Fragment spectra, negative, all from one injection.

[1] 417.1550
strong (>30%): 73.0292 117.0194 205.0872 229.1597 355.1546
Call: Best ion formula, uncertain: C22H25O8-.
Peak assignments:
  73.0292 C3H5O2-
  117.0194 C4H5O4-
  205.0872 C12H13O3-
  229.1597 C16H21O-
  355.1546 C21H23O5-

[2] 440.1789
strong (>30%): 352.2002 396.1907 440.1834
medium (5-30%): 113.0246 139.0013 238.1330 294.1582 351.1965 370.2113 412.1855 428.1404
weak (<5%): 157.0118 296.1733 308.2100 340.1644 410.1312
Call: Best ion formula, uncertain: C25H27O7-. What was isolated is the M+1 isotope of that ion.

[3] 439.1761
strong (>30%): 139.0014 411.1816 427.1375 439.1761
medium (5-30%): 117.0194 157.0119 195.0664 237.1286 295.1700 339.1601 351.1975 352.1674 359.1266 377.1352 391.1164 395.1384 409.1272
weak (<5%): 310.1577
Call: Likely formula C25H28O7 ([M-H]-, ion C25H27O7-).
Ranked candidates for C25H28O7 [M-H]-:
  Brasilianoid G, C=C1C2(C=CC(=O)OC2(C)C)CCC2(C)C1(C=O)OC13C(=O)C(C)=C(C)C12C(=O)OC3C: 0.13
  Dhilirolide L, C=C1C2(C)CC3(C(C)=O)C4=C(C5CC3(C)C13C(=O)OC(C)C3(O5)C2=O)C(C)(C)OC(=O)C4: 0.03
  none of these: 0.84
Peak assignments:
  117.0194 C4H5O4-
  195.0664 C10H11O4-
  237.1286 C17H17O-
  295.1700 C20H23O2-
  339.1601 C21H23O4-
  351.1975 C23H27O3-
  411.1816 C24H27O6-
  439.1761 C25H27O7- (precursor)

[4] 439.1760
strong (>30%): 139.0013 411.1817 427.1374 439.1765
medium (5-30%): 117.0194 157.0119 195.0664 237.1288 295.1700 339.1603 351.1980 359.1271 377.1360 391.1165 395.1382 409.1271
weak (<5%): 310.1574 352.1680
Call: Likely formula C25H28O7 ([M-H]-, ion C25H27O7-).

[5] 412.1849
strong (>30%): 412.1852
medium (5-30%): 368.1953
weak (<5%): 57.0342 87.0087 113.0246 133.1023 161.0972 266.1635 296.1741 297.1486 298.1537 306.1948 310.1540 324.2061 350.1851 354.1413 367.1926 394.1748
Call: Composition C24H27O6-; not identified further. What was isolated is the M+1 isotope of that ion.

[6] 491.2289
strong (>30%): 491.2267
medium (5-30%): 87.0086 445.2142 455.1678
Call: Best ion formula, uncertain: C26H35O9-.

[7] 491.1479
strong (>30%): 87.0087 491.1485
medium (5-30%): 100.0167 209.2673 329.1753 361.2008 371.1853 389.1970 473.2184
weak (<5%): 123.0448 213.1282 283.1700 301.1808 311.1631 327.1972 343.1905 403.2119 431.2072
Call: [M+Cl]- of C25H28O8; best candidate, uncertain: Dehydroaustinol, C=C1C2(C=CC(=O)OC2(C)C)CCC2(C)C13OC14C(=O)OC(C)(C(=C)C12C(=O)OC4C)C3O. Likely class: Furopyrans. This ion alone may not settle the call.
Peak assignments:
  87.0087 C3H3O3-
  123.0448 C7H7O2-
  301.1808 C19H25O3-
  329.1753 C20H25O4-
  491.1485 C25H28ClO8- (precursor)

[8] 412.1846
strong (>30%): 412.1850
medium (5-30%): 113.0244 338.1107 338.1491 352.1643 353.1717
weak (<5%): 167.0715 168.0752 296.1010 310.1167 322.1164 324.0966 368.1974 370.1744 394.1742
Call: Composition C24H27O6-; not identified further. What was isolated is the M+1 isotope of that ion.

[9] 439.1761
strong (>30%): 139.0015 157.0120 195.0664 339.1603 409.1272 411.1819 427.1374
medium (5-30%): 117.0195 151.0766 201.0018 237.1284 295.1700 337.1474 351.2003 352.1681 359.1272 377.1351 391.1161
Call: Losses from the precursor: CO to 411.1819. By mass alone: 151.0766 C9H11O2-, 117.0195 C4H5O4-. No formula scored well. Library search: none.

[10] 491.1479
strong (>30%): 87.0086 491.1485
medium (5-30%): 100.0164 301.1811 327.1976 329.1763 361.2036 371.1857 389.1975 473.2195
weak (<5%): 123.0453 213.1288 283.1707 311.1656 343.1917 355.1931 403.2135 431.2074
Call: [M+Cl]- of C25H28O8; best candidate, uncertain: Dehydroaustinol, C=C1C2(C=CC(=O)OC2(C)C)CCC2(C)C13OC14C(=O)OC(C)(C(=C)C12C(=O)OC4C)C3O. Likely class: Furopyrans. This ion alone may not settle the call.
Peak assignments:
  87.0086 C3H3O3-
  283.1707 C19H23O2-
  301.1811 C19H25O3-
  327.1976 C21H27O3-
  329.1763 C20H25O4-
  343.1917 C21H27O4-
  371.1857 C22H27O5-
  491.1485 C25H28ClO8- (precursor)

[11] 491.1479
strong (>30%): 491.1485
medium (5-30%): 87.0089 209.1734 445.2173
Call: Composition C25H28ClO8-; not identified further. This ion alone may not settle the call.

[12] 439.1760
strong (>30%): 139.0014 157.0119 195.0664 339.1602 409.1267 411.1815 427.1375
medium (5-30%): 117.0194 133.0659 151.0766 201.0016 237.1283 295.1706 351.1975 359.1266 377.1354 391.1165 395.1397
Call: Losses from the precursor: CO to 411.1815. By mass alone: 151.0766 C9H11O2-, 117.0194 C4H5O4-. No formula scored well. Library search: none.

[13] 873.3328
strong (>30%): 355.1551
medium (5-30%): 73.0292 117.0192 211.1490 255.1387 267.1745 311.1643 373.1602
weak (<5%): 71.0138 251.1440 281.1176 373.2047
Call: By mass alone: 117.0192 C4H5O4-, 73.0292 C3H5O2-. No formula scored well. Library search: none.

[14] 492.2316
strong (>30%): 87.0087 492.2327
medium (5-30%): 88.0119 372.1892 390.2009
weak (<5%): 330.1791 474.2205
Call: Likely formula C26H36O9 ([M-H]-, ion C26H35O9-). What was isolated is the M+1 isotope of that ion.

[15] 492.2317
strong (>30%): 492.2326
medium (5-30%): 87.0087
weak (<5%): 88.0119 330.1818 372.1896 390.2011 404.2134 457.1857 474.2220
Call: Likely formula C26H36O9 ([M-H]-, ion C26H35O9-). What was isolated is the M+1 isotope of that ion.

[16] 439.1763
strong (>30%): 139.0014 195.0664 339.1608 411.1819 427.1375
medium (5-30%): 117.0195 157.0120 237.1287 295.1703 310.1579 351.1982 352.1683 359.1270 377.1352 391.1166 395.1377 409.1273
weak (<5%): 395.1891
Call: Likely formula C25H28O7 ([M-H]-, ion C25H27O7-).
Ranked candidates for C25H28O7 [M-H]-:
  Brasilianoid G, C=C1C2(C=CC(=O)OC2(C)C)CCC2(C)C1(C=O)OC13C(=O)C(C)=C(C)C12C(=O)OC3C: 0.13
  Dhilirolide L, C=C1C2(C)CC3(C(C)=O)C4=C(C5CC3(C)C13C(=O)OC(C)C3(O5)C2=O)C(C)(C)OC(=O)C4: 0.03
  none of these: 0.84
Peak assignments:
  117.0195 C4H5O4-
  195.0664 C10H11O4-
  237.1287 C17H17O-
  295.1703 C20H23O2-
  339.1608 C21H23O4-
  411.1819 C24H27O6-

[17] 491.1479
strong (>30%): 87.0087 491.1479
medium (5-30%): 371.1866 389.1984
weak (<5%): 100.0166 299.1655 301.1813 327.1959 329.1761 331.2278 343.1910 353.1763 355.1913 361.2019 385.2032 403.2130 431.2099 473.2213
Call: [M+Cl]- of C25H28O8; best candidate, uncertain: Dehydroaustinol, C=C1C2(C=CC(=O)OC2(C)C)CCC2(C)C13OC14C(=O)OC(C)(C(=C)C12C(=O)OC4C)C3O. Likely class: Furopyrans. This ion alone may not settle the call.
Peak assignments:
  87.0087 C3H3O3-
  301.1813 C19H25O3-
  327.1959 C21H27O3-
  329.1761 C20H25O4-
  343.1910 C21H27O4-
  371.1866 C22H27O5-
  491.1479 C25H28ClO8- (precursor)

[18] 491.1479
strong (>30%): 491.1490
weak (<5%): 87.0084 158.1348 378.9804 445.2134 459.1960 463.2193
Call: Composition C25H28ClO8-; not identified further. This ion alone may not settle the call.

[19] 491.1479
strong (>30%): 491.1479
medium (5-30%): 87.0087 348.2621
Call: Composition C25H28ClO8-; not identified further. This ion alone may not settle the call.

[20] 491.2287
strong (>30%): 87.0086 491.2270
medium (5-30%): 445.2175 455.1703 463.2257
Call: Best ion formula, uncertain: C26H35O9-.

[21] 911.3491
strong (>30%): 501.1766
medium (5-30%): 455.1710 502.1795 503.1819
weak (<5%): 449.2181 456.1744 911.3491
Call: [2M-H]- of C25H28O8; a weak lead is Dehydroaustinol, C=C1C2(C=CC(=O)OC2(C)C)CCC2(C)C13OC14C(=O)OC(C)(C(=C)C12C(=O)OC4C)C3O or something close to it. This ion alone may not settle the call.
Peak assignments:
  455.1710 C25H27O8-
  501.1766 C26H29O10-
  911.3491 C50H55O16- (precursor)

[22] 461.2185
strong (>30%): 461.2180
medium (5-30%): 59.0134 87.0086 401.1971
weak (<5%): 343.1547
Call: Best ion formula, uncertain: C25H33O8-.
Peak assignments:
  59.0134 C2H3O2-
  87.0086 C3H3O3-
  343.1547 C20H23O5-
  401.1971 C23H29O6-
  461.2180 C25H33O8- (precursor)

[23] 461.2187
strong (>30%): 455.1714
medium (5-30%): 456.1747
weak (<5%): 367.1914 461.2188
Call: Best ion formula, uncertain: C25H33O8-. This scan alone may not settle the call. Some main peaks are unassigned, so the spectrum may be mixed.

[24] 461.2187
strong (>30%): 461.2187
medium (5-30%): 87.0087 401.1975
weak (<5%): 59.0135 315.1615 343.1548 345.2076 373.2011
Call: Best ion formula, uncertain: C25H33O8-.
Peak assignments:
  59.0135 C2H3O2-
  87.0087 C3H3O3-
  343.1548 C20H23O5-
  345.2076 C21H29O4-
  373.2011 C22H29O5-
  401.1975 C23H29O6-
  461.2187 C25H33O8- (precursor)

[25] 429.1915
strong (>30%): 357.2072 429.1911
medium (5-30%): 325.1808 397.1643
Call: Likely formula C24H30O7 ([M-H]-, ion C24H29O7-).
Peak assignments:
  325.1808 C21H25O3-
  357.2072 C22H29O4-
  429.1911 C24H29O7- (precursor)
